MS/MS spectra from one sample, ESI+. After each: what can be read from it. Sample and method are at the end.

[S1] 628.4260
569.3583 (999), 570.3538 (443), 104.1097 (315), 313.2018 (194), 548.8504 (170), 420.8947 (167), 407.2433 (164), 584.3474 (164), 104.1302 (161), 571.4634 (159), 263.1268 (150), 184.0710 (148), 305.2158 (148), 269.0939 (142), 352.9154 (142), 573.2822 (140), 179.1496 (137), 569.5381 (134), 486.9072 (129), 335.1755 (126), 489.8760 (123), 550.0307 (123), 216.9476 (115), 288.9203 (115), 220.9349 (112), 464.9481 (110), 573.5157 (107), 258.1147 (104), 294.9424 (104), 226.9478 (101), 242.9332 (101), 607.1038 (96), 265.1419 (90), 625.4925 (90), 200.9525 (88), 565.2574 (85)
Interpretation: Ion formula probably C32H64NNaO7P+. This scan alone may not settle the call. Retention 494 s.

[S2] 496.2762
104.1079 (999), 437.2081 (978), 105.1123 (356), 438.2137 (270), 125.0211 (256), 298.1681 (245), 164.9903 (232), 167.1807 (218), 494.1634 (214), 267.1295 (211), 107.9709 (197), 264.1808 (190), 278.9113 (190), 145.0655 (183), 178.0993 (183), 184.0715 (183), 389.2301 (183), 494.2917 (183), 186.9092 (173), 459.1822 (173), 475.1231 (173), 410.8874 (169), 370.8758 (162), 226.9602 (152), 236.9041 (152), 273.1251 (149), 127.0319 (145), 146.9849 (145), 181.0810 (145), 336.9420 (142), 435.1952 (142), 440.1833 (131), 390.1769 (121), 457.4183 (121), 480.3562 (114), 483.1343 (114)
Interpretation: Ion formula probably C24H44NNaO6P+. This ion alone may not settle the call. Estimated probability 0.60. Retention 322 s.
Peak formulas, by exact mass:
104.1079 = C5H14NO+
145.0655 = C10H9O+
146.9849 = C4H4O4P+
167.1807 = C12H23+
181.0810 = C8H14NaO3+
437.2081 = C21H35NaO6P+ loss of C3H9N

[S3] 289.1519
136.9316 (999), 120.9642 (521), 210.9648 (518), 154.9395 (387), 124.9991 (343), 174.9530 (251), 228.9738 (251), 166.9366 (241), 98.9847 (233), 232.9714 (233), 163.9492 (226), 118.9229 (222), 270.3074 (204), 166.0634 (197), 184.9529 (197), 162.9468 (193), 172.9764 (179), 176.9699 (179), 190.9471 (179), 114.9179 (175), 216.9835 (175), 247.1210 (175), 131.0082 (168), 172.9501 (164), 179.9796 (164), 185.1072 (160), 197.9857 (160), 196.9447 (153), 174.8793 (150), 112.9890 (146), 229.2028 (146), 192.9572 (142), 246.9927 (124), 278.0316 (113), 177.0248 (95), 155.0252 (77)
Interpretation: Ion formula probably C12H27NaO4P+. This ion alone may not settle the call. Some main peaks are unassigned, so the spectrum may be mixed. Retention 372 s.

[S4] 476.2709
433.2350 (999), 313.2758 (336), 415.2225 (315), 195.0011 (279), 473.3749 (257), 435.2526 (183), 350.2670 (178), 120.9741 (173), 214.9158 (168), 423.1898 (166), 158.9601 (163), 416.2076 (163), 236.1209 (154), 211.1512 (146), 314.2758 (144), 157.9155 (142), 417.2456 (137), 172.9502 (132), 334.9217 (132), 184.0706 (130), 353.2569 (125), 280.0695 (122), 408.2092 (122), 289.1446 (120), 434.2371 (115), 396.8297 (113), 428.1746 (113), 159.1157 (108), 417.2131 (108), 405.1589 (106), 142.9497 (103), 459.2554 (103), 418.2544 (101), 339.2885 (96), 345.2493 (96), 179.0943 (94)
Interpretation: A weak lead: LPE 16:0, C21H44NO7P, [M+Na]+. Estimated probability 0.54. Retention 372 s.
Peak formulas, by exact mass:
313.2758 = C19H37O3+
339.2885 = C19H40NaO3+
345.2493 = C17H39NaO3P+
350.2670 = C19H37NNaO3+
408.2092 = C16H36NNaO7P+ loss of C5H8
415.2225 = C19H37NaO6P+ loss of C2H7NO
433.2350 = C19H39NaO7P+ loss of C2H5N
435.2526 = C21H40O7P+ loss of H4NNa

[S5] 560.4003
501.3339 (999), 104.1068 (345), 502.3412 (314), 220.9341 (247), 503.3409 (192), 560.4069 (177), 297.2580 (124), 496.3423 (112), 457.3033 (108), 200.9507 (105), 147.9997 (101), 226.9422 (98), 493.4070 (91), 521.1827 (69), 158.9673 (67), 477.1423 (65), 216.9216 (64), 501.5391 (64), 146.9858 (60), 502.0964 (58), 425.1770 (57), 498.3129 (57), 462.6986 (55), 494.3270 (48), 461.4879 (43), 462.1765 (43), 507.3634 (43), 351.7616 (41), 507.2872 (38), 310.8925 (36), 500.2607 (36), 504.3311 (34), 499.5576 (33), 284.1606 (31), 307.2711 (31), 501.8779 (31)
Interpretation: A weak lead: LPC O-20:0, C28H60NO6P, [M+Na]+. This scan alone may not settle the call. Estimated probability 0.65. Retention 457 s.
Peak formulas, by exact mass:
104.1068 = C5H14NO+
297.2580 = C22H33+
457.3033 = C23H47NaO5P+
501.3339 = C25H51NaO6P+ loss of C3H9N
503.3409 = C25H53NaO6P+ loss of C3H7N
560.4069 = precursor

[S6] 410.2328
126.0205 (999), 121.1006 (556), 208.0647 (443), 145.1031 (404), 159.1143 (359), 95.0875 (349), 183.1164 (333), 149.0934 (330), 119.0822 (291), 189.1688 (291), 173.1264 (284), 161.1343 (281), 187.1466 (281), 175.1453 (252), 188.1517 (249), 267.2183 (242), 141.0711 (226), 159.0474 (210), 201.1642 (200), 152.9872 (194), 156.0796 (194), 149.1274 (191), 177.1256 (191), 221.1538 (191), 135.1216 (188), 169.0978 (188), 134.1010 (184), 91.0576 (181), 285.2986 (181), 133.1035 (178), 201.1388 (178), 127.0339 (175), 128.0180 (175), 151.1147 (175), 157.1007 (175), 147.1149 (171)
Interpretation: A weak lead: FA 20:5 amide of taurine, C22H35NO4S, [M+H]+. Estimated probability 0.57. Retention 368 s.
Peak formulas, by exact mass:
91.0576 = C4H11S+
121.1006 = C9H13+
126.0205 = C2H8NO3S+
133.1035 = C7H17S+
134.1010 = C6H16NS+
145.1031 = C8H17S+
147.1149 = C11H15+
156.0796 = C11H10N+
157.1007 = C12H13+
159.0474 = C7H11O2S+
161.1343 = C9H21S+
177.1256 = C12H17O+
183.1164 = C14H15+
187.1466 = C14H19+
189.1688 = C11H25S+
208.0647 = C7H14NO4S+

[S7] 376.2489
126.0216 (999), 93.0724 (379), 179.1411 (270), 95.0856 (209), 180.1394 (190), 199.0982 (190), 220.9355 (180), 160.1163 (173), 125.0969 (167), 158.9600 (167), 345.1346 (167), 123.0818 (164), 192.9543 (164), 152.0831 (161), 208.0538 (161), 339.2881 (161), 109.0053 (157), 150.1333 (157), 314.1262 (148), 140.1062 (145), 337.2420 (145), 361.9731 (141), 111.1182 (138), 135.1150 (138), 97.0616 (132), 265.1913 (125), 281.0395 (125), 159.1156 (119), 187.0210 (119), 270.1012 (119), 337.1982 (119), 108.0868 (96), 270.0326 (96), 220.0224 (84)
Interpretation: A weak lead: FA 17:1 amide of taurine, C19H37NO4S, [M+H]+. Estimated probability 0.57. Retention 392 s.
Peak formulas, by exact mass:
95.0856 = C7H11+
111.1182 = C8H15+
123.0818 = C8H11O+
125.0969 = C8H13O+
126.0216 = C2H8NO3S+
135.1150 = C10H15+
140.1062 = C8H14NO+
159.1156 = C12H15+
160.1163 = C8H18NS+
179.1411 = C12H19O+
180.1394 = C11H18NO+
337.2420 = C17H37O4S+ loss of C2HN

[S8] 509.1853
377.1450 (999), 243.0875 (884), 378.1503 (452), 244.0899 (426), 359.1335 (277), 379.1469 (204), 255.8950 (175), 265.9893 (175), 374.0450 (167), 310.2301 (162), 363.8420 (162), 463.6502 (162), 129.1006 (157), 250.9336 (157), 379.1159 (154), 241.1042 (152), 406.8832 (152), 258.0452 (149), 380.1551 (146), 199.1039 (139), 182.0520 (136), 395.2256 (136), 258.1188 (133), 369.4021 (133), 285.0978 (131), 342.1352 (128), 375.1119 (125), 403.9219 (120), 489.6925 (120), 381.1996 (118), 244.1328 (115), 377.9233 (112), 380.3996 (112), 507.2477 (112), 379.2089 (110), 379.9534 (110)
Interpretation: Likely formula C22H28N4O10 ([M+H]+, ion C22H29N4O10+). Estimated probability 0.74. Retention 187 s.
Structure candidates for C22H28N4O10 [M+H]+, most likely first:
Lampteroflavin, Cc1cc2nc3c(=O)[nH]c(=O)nc-3n(CC(O)C(O)C(O)COC3OC(CO)C(O)C3O)c2cc1C, p=38%
something else, p=62%
Peak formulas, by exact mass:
129.1006 = C6H13N2O+
199.1039 = C4H15N4O5+
244.1328 = C15H18NO2+
258.0452 = C6H12NO10+
258.1188 = C8H20NO8+
377.1450 = C17H21N4O6+
381.1996 = C19H29N2O6+

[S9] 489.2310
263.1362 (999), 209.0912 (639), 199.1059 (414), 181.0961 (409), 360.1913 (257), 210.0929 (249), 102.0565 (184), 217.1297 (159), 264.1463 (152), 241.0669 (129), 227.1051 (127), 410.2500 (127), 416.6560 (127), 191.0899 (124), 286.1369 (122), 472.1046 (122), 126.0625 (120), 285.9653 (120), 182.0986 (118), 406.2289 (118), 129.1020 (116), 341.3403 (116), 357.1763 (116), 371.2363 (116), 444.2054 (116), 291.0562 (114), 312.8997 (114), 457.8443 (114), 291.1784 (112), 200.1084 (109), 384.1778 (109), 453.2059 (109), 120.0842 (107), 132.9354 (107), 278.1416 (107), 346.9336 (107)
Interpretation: Likely formula C24H32N4O7 ([M+H]+, ion C24H33N4O7+). This scan alone may not settle the call. Estimated probability 0.72. Retention 188 s.
Structure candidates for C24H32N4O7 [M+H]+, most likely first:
NC(CCC(=O)O)C(=O)N1CCCC1C(=O)N1CCCC1C(=O)NC(Cc1ccccc1)C(=O)O (in silico), p=12%
something else, p=88%
Peak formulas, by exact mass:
102.0565 = C4H8NO2+
129.1020 = C6H13N2O+
181.0961 = C9H13N2O2+
199.1059 = C9H15N2O3+
209.0912 = C10H13N2O3+
217.1297 = C8H17N4O3+
227.1051 = C15H15O2+
286.1369 = C12H20N3O5+
360.1913 = C19H26N3O4+
406.2289 = C21H32N3O5+ loss of C3HNO2

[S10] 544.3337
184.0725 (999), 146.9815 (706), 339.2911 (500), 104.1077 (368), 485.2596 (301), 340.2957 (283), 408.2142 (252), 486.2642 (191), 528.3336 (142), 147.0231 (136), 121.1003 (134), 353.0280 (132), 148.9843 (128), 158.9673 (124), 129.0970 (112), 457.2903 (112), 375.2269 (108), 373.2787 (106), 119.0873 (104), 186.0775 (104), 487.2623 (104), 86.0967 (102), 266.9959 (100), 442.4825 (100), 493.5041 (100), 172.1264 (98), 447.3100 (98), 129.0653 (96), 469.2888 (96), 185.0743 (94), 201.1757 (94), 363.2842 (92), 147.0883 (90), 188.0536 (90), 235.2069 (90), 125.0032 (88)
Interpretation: Ion formula probably C26H52NNaO7P+. Estimated probability 0.57. Retention 377 s.
Peak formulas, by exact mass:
86.0967 = C5H12N+
104.1077 = C5H14NO+
146.9815 = C2H5NaO4P+
235.2069 = C16H27O+
373.2787 = C19H43NaO3P+
485.2596 = C23H43NaO7P+ loss of C3H9N

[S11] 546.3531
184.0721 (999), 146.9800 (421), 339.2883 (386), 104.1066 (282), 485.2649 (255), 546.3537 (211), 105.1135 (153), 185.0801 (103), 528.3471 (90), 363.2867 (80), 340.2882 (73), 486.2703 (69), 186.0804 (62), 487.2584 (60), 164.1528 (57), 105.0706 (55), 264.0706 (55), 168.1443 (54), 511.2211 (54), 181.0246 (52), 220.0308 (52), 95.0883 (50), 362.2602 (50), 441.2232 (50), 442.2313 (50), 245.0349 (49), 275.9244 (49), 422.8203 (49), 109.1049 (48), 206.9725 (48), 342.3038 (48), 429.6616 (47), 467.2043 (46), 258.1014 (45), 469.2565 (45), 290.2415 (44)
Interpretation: Likely the lipid LPC 20:3 (C28H52NO7P, [M+H]+). Estimated probability 0.74. Retention 375 s.
Peak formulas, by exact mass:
104.1066 = C5H14NO+
105.0706 = C8H9+
181.0246 = C5H10O5P+
184.0721 = C5H15NO4P+
185.0801 = C9H13O4+
245.0349 = C13H10O3P+
339.2883 = C21H39O3+
363.2867 = C23H39O3+
528.3471 = C28H51NO6P+ loss of H2O
546.3537 = precursor

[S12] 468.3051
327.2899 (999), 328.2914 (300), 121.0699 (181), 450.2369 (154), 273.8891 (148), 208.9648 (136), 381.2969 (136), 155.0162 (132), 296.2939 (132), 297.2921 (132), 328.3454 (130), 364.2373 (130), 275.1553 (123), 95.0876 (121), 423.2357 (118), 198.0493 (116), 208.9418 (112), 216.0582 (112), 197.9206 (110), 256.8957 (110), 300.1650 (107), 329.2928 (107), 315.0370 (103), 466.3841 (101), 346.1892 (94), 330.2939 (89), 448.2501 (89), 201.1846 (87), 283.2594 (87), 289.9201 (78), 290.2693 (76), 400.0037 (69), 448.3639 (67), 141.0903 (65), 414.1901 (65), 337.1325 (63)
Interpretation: Ion formula probably C22H47NO7P+. Retention 384 s.

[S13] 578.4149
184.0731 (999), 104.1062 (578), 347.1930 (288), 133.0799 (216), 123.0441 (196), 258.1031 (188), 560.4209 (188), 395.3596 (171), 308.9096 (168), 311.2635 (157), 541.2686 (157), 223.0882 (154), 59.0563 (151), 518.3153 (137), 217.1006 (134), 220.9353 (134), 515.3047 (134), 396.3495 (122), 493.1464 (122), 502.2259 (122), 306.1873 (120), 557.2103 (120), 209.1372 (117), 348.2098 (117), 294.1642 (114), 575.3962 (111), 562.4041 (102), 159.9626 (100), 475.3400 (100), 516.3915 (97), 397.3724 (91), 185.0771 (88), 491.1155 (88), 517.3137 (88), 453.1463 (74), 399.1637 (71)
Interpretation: Ion formula probably C30H61NO7P+. Class: Glycerophospholipids. Estimated probability 0.57. Retention 452 s.
Peak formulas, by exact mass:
104.1062 = C5H14NO+
123.0441 = C7H7O2+

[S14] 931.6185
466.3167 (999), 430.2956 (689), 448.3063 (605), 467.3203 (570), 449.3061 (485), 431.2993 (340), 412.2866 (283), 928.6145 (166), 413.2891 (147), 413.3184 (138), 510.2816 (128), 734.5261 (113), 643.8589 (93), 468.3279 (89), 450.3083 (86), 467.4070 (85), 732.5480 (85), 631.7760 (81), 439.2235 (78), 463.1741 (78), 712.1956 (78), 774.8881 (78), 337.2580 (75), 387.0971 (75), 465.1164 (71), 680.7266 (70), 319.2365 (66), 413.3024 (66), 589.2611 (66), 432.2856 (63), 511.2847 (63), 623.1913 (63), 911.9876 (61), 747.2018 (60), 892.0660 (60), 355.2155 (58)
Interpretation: Ion formula probably C52H87N2O12+. Estimated probability 0.81. Retention 282 s.
Peak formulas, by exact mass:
319.2365 = C19H31N2O2+
337.2580 = C17H37O6+
355.2155 = C25H27N2+
430.2956 = C26H40NO4+
448.3063 = C26H42NO5+
466.3167 = C26H44NO6+
467.4070 = C29H55O4+
589.2611 = C31H41O11+

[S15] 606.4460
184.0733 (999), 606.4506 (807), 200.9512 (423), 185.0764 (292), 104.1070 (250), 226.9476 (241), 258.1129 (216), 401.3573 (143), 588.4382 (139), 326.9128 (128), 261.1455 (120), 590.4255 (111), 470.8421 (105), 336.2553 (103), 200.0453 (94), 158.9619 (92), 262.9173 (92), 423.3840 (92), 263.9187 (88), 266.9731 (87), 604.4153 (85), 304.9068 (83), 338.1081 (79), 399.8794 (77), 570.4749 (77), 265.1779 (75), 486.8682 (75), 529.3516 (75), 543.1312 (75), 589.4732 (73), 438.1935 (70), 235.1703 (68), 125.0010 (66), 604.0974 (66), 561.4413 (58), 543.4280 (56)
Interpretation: Likely formula C32H64NO7P ([M+H]+, ion C32H65NO7P+). Class: Glycerophospholipids. Estimated probability 0.79. Retention 495 s.
Peak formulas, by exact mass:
104.1070 = C5H14NO+
125.0010 = C2H6O4P+
200.0453 = C8H11NO3P+
235.1703 = C15H23O2+
261.1455 = C16H21O3+
265.1779 = C16H25O3+
423.3840 = C27H51O3+
588.4382 = C32H63NO6P+ loss of H2O
606.4506 = precursor

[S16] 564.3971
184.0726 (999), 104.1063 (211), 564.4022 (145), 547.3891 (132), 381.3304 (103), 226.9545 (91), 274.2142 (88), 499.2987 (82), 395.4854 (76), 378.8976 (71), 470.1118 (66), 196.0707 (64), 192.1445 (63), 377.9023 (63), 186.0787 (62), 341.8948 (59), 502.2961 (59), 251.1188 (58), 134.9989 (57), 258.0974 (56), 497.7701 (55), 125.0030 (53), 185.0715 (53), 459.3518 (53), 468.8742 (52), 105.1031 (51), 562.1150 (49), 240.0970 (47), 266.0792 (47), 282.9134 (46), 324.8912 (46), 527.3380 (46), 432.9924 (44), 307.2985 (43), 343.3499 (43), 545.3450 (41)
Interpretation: Ion formula probably C29H59NO7P+. Estimated probability 0.57. Retention 437 s.
Peak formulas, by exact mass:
104.1063 = C5H14NO+
184.0726 = C5H15NO4P+
196.0707 = C6H15NO4P+
240.0970 = C8H19NO5P+
274.2142 = C18H28NO+
307.2985 = C21H39O+
564.4022 = precursor

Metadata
Organism listed for the study: Scleractinia
Instrument: maXis
Study design: Scrapings from autonomous reef monitoring structures (ARMS) deployed around Papua New Guinea along a known pH gradient were profiled by LC-MS. The study aims to relate the metabolomes of the reef communities to the pH gradient.
Preparation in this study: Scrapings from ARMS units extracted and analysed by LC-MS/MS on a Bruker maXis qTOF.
This injection: method: maXis qTOF LC-MS; setting: coral reef with pH gradient, Papua New Guinea; material: ARMS unit scrapings
Title: Papua New Guinea pH gradient ARMS
MassIVE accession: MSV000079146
